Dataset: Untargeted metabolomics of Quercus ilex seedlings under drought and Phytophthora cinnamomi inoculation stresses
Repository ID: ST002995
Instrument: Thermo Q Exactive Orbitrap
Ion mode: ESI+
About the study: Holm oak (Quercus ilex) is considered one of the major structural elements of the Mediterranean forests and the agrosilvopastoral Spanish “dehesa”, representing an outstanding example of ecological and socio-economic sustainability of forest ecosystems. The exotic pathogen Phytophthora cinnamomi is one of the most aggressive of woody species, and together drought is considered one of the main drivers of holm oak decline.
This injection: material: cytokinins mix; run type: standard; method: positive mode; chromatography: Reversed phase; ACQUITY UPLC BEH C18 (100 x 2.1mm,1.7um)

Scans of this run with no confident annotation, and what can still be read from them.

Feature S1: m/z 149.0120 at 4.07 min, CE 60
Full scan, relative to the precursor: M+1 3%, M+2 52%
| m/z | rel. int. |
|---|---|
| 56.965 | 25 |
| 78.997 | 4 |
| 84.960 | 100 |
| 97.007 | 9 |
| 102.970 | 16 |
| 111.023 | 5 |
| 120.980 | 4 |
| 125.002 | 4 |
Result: Probably not a sample metabolite as such: calcium adduct ion, CaC3H9O4+.

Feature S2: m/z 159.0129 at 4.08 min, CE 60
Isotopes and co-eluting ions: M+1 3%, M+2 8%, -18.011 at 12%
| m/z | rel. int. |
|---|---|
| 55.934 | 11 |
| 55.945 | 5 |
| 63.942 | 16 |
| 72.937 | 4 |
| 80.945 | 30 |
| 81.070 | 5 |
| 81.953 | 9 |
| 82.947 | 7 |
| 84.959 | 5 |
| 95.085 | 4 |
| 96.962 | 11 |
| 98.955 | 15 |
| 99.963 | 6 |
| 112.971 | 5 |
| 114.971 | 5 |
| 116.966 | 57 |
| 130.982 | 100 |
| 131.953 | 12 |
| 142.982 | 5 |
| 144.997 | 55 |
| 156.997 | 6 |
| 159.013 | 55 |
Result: Likely inorganic or metal-containing ion.

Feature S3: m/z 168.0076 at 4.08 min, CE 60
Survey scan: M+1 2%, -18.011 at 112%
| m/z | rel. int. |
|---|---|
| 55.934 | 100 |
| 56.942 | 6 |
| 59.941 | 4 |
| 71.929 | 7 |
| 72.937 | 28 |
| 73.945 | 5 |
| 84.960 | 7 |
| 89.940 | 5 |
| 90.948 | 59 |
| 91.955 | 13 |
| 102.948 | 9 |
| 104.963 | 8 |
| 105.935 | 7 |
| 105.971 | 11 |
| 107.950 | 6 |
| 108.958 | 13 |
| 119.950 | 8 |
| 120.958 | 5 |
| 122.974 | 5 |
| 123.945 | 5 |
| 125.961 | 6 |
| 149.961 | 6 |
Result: Likely inorganic or metal-containing ion.

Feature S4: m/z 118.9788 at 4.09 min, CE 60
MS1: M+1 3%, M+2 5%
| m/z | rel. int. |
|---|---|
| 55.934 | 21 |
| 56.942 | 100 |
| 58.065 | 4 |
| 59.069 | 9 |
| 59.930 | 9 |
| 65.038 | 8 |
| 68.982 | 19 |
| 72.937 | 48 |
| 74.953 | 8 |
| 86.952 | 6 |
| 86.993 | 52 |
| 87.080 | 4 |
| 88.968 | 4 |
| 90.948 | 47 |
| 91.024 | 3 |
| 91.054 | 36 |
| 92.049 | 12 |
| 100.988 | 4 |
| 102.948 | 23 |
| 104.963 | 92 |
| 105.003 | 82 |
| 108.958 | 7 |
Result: Probably not a sample metabolite as such: iron adduct ion, FeC2H7O2+.

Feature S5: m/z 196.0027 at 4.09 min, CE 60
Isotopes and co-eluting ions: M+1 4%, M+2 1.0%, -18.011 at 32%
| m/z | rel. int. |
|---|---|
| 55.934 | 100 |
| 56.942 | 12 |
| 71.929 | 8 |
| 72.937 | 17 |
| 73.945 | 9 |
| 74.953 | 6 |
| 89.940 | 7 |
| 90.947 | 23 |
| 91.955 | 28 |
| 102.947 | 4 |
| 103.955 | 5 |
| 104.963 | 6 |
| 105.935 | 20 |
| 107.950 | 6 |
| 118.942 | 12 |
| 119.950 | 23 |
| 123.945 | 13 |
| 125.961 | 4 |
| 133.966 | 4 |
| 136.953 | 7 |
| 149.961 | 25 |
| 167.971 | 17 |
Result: Likely inorganic or metal-containing ion.

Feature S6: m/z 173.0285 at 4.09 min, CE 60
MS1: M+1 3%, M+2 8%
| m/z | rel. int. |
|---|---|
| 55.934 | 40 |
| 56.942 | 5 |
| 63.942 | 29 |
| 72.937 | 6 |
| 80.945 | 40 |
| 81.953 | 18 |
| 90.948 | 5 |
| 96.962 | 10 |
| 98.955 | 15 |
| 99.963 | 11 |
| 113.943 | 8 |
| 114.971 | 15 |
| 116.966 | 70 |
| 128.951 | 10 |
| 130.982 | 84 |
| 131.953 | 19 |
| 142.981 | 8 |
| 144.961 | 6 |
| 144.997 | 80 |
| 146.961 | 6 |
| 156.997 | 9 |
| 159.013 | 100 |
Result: Likely inorganic or metal-containing ion.

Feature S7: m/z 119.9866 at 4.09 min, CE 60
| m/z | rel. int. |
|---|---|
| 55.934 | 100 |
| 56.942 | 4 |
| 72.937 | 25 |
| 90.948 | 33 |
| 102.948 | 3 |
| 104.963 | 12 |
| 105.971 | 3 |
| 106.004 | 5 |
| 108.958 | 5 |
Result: Likely inorganic or metal-containing ion. The spectrum may be mixed.

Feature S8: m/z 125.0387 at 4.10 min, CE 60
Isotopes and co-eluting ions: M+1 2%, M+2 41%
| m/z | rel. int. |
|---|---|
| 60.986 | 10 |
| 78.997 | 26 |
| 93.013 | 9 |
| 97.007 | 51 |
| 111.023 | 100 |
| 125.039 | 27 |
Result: Probably not a sample metabolite as such: aluminium adduct ion, AlC2H10O4+.

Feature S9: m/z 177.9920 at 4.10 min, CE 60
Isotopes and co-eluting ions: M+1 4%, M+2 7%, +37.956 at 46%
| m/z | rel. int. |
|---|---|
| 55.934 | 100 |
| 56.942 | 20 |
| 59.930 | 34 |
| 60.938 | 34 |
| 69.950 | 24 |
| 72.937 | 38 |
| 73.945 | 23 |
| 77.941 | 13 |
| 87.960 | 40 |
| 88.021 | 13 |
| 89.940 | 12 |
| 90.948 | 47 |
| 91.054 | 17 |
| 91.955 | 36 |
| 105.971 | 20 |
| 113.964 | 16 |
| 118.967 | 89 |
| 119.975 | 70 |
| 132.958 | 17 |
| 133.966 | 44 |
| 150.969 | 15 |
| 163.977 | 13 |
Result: Likely inorganic or metal-containing ion.

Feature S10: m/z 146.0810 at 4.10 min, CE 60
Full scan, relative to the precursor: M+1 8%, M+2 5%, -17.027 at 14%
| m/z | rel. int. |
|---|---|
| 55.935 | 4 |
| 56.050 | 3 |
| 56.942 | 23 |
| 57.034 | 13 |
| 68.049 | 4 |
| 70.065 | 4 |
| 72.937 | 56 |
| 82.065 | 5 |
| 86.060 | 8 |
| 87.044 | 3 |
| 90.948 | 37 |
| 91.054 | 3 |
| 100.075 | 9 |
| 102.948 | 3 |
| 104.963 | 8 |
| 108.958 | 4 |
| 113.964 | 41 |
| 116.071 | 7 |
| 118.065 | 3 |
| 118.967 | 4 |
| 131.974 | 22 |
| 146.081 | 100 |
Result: Tentative composition C6H12NO3+. Some main peaks are unassigned, so the spectrum may be mixed.

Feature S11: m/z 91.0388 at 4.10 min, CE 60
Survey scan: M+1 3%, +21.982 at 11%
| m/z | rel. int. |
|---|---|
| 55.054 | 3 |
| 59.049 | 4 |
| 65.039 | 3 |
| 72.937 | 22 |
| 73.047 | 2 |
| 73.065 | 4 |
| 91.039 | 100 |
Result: Likely formula C3H6O3 ([M+H]+, ion C3H7O3+).

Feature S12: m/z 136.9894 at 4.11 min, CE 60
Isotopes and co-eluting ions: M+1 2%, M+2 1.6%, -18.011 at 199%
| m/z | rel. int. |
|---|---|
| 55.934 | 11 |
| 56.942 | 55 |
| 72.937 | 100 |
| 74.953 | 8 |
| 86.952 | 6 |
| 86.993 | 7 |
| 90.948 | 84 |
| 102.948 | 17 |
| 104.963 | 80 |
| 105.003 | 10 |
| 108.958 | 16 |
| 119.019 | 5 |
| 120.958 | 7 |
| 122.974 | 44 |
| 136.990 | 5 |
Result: Likely inorganic or metal-containing ion.

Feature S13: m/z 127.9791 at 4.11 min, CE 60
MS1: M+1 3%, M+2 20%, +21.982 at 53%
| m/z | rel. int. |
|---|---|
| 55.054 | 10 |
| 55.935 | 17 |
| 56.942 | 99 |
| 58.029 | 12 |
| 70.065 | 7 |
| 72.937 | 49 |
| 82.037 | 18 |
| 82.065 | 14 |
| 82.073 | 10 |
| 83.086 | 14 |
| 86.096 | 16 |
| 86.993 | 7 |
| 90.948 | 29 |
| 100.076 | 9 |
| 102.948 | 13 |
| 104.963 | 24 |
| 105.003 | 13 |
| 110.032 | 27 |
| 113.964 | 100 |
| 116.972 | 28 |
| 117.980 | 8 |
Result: Unassigned.

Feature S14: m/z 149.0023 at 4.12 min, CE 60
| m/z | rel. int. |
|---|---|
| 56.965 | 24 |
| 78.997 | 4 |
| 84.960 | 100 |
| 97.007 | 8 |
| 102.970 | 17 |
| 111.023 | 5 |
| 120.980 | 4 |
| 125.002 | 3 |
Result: Probably not a sample metabolite as such: calcium adduct ion, CaC5H5N2O+. The spectrum may be mixed.

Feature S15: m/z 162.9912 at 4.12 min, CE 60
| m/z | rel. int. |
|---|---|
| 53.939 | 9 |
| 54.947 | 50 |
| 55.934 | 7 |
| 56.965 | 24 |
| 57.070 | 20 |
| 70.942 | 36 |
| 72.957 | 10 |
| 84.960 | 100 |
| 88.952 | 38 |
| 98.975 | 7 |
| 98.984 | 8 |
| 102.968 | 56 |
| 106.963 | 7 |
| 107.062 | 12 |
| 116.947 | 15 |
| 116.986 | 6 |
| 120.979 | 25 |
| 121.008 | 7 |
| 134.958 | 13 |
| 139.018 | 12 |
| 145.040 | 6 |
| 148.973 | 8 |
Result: Likely inorganic or metal-containing ion. The spectrum may be mixed.

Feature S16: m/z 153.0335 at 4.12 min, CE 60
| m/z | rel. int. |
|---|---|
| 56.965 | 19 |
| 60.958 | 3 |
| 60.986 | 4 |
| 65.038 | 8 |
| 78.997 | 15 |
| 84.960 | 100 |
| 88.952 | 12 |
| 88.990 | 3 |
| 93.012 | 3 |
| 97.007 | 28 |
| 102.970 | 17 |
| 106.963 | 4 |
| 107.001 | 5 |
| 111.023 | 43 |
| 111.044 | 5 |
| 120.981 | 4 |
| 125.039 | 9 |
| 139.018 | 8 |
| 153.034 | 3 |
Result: Precursor loses C2H2O to 111.023. The spectrum may be mixed.

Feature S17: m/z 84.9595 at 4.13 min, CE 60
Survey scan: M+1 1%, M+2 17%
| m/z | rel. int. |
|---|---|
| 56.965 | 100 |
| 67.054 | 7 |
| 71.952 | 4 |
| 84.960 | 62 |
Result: Likely inorganic or metal-containing ion.

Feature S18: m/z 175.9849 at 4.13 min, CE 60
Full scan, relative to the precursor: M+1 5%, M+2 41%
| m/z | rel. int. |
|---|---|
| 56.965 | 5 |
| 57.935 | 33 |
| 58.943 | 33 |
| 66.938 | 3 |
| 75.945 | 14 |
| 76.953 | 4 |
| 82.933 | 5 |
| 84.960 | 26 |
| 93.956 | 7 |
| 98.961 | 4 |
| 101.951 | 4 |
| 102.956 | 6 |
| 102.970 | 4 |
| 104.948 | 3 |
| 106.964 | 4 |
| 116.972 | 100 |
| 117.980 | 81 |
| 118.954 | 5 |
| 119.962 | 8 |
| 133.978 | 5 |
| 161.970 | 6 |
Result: Likely inorganic or metal-containing ion.

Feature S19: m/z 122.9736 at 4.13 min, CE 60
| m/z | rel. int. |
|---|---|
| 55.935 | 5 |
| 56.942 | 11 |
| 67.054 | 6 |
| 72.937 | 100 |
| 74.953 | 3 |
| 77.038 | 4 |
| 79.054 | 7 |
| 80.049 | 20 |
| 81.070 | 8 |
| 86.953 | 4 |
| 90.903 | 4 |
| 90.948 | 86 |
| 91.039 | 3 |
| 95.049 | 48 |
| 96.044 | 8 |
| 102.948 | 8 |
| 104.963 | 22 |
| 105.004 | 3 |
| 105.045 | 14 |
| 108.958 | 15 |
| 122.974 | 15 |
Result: Likely inorganic or metal-containing ion. The spectrum may be mixed.

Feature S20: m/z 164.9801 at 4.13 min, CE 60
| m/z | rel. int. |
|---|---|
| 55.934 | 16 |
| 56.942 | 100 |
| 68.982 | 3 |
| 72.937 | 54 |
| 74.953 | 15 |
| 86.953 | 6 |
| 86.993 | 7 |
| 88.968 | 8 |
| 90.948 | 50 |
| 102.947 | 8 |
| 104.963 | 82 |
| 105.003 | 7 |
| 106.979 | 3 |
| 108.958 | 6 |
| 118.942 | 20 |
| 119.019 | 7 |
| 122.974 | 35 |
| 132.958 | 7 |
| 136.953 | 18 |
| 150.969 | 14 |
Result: Likely inorganic or metal-containing ion. The spectrum may be mixed.

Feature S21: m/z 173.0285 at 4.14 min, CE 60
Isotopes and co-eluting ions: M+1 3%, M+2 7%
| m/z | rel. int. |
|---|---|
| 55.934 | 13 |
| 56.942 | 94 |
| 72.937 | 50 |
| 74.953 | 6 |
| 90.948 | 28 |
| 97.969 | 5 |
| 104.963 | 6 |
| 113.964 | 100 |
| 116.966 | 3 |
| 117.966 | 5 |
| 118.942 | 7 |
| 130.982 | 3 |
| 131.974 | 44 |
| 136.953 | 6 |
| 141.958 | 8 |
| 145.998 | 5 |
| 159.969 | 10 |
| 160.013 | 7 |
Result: Likely inorganic or metal-containing ion.

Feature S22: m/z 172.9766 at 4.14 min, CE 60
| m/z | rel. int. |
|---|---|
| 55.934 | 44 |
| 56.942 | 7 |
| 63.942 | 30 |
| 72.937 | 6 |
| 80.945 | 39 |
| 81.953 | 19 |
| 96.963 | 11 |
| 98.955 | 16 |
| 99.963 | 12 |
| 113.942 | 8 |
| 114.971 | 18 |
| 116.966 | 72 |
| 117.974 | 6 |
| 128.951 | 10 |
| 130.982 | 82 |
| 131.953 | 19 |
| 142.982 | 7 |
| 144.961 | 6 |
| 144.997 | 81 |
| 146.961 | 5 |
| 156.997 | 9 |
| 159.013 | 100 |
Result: Likely inorganic or metal-containing ion. The spectrum may be mixed.
